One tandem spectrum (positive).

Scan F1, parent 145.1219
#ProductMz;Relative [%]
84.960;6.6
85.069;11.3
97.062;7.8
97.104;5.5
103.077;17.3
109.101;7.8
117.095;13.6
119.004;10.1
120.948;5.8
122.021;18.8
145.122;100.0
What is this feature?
C8H17O2+; most likely C8H16O2 as [M+H]+. No structure assigned. Elutes at 265 s.

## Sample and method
Species: Homo sapiens
Mass spectrometer: maXis
Study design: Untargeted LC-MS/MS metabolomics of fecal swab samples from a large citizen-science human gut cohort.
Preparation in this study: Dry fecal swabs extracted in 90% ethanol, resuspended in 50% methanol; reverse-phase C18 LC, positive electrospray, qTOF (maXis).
Clinical group: unhealthy (not otherwise specified)
Extract: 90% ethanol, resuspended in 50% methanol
Material: feces
Dataset: AmericanGut3K dataset
Tags: Fecal
